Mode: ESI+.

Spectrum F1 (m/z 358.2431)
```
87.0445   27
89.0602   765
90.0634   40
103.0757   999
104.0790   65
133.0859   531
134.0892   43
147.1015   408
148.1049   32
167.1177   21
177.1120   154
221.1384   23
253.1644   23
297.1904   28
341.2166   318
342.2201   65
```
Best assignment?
Likely COCCOCCOCCOCCOCCOCCOCCO (C15H32O8, [M+NH4]+). Confidence 0.76. Retention time: 133 s.
Possible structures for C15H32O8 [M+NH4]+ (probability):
COCCOCCOCCOCCOCCOCCOCCO: 0.76
not listed: 0.24
Fragment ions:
341.2166 C15H33O8+ loss of NH3
177.1120 C8H17O4+
147.1015 C7H15O3+
103.0757 C5H11O2+
89.0602 C4H9O2+

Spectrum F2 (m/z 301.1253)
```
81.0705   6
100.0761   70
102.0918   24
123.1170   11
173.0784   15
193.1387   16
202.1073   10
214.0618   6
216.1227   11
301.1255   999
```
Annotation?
Composition C12H22NaO7+; not identified further. This ion alone may not settle the call. Retention time: 134 s.

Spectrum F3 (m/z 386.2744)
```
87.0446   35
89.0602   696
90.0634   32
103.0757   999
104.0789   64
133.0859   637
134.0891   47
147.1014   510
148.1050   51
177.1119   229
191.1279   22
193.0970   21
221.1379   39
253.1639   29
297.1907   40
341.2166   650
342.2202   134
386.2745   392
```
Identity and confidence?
Ion formula probably C17H40NO8+. Confidence 0.59. Retention time: 134 s.
Fragment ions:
386.2745 precursor
341.2166 C15H33O8+ loss of C2H7N
297.1907 C13H29O7+ loss of C4H11NO
177.1119 C8H17O4+
147.1014 C7H15O3+
103.0757 C5H11O2+
89.0602 C4H9O2+

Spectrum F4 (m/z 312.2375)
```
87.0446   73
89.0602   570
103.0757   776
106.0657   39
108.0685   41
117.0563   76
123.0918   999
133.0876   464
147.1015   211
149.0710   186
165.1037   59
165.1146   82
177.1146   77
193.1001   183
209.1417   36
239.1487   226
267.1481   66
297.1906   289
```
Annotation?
Ion formula probably C14H34NO6+. This spectrum alone may not be enough to confirm it. Confidence 0.60. Retention time: 137 s.
Fragment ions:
239.1487 C10H23O6+ loss of C4H11N
147.1015 C7H15O3+
117.0563 C5H9O3+
103.0757 C5H11O2+
89.0602 C4H9O2+
87.0446 C4H7O2+

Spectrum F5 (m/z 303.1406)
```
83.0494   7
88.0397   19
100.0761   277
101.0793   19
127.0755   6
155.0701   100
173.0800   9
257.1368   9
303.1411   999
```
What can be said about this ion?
Composition C12H24NaO7+; not identified further. This ion alone may not settle the call. Retention time: 138 s.

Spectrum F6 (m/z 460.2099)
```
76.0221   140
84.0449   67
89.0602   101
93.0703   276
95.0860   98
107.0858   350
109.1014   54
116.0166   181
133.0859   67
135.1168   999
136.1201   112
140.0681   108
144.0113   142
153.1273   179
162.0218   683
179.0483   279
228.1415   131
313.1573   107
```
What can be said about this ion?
Likely formula C20H33N3O7S ([M+H]+, ion C20H34N3O7S+). Confidence 0.75. Retention time: 138 s.
Fragment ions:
162.0218 C5H8NO3S+
153.1273 C10H17O+
144.0113 C5H6NO2S+
135.1168 C10H15+
116.0166 C4H6NOS+
109.1014 C8H13+
107.0858 C8H11+
95.0860 C7H11+
93.0703 C7H9+
89.0602 C4H9O2+
84.0449 C4H6NO+
76.0221 C2H6NS+

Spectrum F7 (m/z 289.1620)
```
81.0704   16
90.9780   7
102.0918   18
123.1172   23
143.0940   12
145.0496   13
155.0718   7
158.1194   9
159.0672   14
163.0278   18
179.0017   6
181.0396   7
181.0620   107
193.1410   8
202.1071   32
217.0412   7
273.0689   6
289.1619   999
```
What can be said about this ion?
Composition C12H26NaO6+; not identified further. This ion alone may not settle the call. Retention time: 138 s.

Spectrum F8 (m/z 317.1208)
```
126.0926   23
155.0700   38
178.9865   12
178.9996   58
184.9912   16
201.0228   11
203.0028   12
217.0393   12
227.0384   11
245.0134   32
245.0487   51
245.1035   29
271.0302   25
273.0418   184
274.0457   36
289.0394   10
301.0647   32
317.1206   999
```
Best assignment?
Ion formula probably C12H22NaO8+. A better scan would help confirm this. Retention time: 138 s.

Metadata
Species: Homo sapiens
Instrument: Q Exactive
Preparation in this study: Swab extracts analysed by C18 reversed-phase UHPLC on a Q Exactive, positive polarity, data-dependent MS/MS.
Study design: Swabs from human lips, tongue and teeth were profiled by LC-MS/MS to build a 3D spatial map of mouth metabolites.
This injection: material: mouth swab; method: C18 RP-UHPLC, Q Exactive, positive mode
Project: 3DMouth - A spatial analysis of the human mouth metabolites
Tags: Human, Swab, Mouth, Teeth
Accession: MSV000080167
